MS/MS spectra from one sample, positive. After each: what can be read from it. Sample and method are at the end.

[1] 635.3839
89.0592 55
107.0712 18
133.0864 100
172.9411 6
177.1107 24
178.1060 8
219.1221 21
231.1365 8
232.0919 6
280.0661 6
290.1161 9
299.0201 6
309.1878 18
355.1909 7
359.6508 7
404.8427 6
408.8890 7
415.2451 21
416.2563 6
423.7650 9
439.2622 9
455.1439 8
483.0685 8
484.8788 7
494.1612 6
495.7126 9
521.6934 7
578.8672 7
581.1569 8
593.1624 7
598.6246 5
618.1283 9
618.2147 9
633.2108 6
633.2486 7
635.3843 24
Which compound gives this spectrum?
[M+H]+ of C28H58O15, probably HO-PEG14-OH, OCCOCCOCCOCCOCCOCCOCCOCCOCCOCCOCCOCCOCCOCCO. Likely class: Organooxygen compounds. (p = 0.83). RT = 126 s.
Annotated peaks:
m/z 89.0592 C4H9O2+
m/z 107.0712 C4H11O3+
m/z 133.0864 C6H13O3+
m/z 219.1221 C10H19O5+
m/z 635.3843 C28H59O15+ precursor
Structure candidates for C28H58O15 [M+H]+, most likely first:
HO-PEG14-OH, OCCOCCOCCOCCOCCOCCOCCOCCOCCOCCOCCOCCOCCOCCO, p=0.83
something else, p=0.17

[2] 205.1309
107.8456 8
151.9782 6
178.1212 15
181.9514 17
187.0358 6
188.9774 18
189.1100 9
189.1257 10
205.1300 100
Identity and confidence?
Composition C10H18N2NaO+; not identified further. Another ion of the same compound would help confirm this. RT = 136 s

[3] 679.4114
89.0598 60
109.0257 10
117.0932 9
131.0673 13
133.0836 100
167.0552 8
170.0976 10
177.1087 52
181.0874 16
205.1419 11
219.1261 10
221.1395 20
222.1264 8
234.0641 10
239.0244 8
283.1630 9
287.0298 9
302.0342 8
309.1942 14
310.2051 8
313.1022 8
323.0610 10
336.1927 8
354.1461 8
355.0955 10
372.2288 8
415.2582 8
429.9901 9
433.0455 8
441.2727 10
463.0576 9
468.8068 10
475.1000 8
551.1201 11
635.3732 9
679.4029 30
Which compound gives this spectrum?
Tentative composition C30H63O16+. This scan alone may not settle the call. Some main peaks are unassigned, so the spectrum may be mixed. RT = 133 s

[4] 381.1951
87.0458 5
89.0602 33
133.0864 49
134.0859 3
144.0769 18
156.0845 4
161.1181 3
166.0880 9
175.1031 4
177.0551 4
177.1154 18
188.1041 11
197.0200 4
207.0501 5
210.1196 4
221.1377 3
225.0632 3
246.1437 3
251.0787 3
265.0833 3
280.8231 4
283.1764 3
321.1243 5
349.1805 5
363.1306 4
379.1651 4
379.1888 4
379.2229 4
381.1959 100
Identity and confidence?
Small ions: 144.0769 C5H10N3O2+, 133.0864 C6H13O3+, 89.0602 C4H9O2+. Often a marker: 133.0864 (polyethylene glycol unit), 89.0602 (polyethylene glycol unit); isomers are possible. RT = 138 s

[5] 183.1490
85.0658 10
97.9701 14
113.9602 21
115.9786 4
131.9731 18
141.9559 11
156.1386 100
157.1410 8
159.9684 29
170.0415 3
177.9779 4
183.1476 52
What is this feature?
Neutral losses: HCN to 156.1386. Small ions: 156.1386 C9H18NO+. RT = 71 s

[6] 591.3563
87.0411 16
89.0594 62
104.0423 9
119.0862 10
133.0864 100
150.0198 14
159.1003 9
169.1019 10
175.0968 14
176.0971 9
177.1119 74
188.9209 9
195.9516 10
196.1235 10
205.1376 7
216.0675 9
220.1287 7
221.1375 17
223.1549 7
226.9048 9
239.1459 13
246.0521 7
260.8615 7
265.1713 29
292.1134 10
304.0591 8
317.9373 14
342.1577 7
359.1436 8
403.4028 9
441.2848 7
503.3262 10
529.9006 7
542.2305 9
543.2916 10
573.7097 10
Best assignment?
[M+H]+ of C26H54O14, probably HO-PEG13-OH, OCCOCCOCCOCCOCCOCCOCCOCCOCCOCCOCCOCCOCCO. (p = 0.82). RT = 84 s.
Annotated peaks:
m/z 89.0594 C4H9O2+
m/z 119.0862 C9H11+
m/z 133.0864 C6H13O3+
m/z 169.1019 C13H13+
m/z 175.0968 C8H15O4+
m/z 177.1119 C8H17O4+
m/z 221.1375 C10H21O5+
m/z 223.1549 C10H23O5+
m/z 441.2848 C24H41O7+ loss of C2H14O7
Structure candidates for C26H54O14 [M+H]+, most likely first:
HO-PEG13-OH, OCCOCCOCCOCCOCCOCCOCCOCCOCCOCCOCCOCCOCCO, p=0.82
something else, p=0.18

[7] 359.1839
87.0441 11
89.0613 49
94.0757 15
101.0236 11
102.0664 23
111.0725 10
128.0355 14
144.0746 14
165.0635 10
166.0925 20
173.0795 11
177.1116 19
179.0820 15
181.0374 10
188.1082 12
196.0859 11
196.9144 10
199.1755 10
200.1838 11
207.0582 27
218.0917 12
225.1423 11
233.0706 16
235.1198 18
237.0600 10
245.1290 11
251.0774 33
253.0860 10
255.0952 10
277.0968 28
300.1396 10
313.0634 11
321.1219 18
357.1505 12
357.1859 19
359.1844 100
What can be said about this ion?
Small ions: 102.0664 C3H8N3O+, 101.0236 C4H5O3+, 87.0441 C4H7O2+. RT = 134 s

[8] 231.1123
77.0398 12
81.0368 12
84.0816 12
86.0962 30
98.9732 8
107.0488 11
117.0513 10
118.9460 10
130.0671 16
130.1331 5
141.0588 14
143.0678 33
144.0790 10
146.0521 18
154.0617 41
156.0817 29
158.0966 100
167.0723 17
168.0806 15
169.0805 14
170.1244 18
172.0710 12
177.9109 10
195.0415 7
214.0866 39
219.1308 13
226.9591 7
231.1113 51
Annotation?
C13H15N2O2+; most likely C13H14N2O2 as [M+H]+. No structure assigned. RT = 54 s

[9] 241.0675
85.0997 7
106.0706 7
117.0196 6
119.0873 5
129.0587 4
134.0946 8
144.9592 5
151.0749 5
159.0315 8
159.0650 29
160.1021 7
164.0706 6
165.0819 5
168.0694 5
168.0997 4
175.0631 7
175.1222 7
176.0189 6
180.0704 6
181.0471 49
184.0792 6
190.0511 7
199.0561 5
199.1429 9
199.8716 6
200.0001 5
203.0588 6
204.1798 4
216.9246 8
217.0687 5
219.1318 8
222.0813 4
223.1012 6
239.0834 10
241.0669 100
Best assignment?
[M+Na]+ of C9H14O6; best candidate, uncertain: triacetin, CC(=O)OCC(COC(C)=O)OC(C)=O. RT = 42 s

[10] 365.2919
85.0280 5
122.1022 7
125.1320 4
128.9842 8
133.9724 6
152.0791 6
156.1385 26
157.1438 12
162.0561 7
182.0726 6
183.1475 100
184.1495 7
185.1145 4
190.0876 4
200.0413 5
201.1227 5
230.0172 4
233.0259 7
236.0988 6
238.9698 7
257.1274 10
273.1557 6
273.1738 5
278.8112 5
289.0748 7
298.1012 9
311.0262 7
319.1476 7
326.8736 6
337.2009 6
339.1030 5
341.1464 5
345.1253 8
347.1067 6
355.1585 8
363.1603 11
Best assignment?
Possibly a dimer of the ion at 183.1475. Small ions: 156.1385 C9H18NO+, 85.0280 C4H5O2+. RT = 76 s

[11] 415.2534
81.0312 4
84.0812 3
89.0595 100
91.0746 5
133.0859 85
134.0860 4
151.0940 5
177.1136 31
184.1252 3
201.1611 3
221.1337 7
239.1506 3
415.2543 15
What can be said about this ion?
[M+H]+ of C18H38O10, probably Nonaethylene glycol, OCCOCCOCCOCCOCCOCCOCCOCCOCCO. This scan alone may not settle the call. (p = 0.75). RT = 32 s.
Annotated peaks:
m/z 89.0595 C4H9O2+
m/z 91.0746 C4H11O2+
m/z 133.0859 C6H13O3+
m/z 415.2543 C18H39O10+ precursor
Structure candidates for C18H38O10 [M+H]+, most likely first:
Nonaethylene glycol, OCCOCCOCCOCCOCCOCCOCCOCCOCCO, p=0.75
something else, p=0.25

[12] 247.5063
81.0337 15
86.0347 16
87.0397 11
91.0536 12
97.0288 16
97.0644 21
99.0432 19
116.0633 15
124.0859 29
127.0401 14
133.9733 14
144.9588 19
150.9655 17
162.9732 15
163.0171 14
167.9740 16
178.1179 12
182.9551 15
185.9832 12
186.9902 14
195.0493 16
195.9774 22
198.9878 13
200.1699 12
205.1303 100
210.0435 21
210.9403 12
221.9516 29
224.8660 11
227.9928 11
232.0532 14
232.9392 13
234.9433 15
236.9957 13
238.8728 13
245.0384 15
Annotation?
No annotation. RT = 77 s

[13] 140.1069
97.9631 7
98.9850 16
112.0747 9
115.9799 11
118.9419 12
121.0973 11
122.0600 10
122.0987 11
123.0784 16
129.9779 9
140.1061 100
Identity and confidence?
Tentative composition C8H14NO+. RT = 63 s

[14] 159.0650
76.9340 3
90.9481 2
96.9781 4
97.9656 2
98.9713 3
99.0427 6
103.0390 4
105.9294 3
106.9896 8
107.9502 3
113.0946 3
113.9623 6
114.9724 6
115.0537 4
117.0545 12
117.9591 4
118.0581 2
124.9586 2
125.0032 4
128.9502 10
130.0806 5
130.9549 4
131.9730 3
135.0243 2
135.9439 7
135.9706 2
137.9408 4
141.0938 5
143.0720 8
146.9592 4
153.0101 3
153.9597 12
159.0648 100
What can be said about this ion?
Tentative composition C7H11O4+. RT = 55 s

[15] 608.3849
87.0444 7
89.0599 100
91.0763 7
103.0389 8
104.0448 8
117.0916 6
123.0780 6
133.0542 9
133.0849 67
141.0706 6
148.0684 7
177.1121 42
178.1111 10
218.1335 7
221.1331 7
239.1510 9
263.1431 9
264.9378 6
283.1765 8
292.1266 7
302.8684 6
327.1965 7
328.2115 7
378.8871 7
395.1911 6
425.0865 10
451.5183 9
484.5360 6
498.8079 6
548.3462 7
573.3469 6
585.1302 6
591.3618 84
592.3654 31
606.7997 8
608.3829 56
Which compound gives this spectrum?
[M+NH4]+ of C26H54O14, probably HO-PEG13-OH, OCCOCCOCCOCCOCCOCCOCCOCCOCCOCCOCCOCCOCCO. RT = 87 s

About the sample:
Source: Homo sapiens
Instrument: maXis
Preparation in this study: Fecal extracts analysed by untargeted LC-MS/MS on a Bruker maXis qTOF mass spectrometer.
Method: maXis qTOF LC-MS/MS
Material: feces
Plant types per week: fewer than 5
Project: Feature-Based Molecular Networking Workshop - American Gut subset with metadata for plant consumption
Accession: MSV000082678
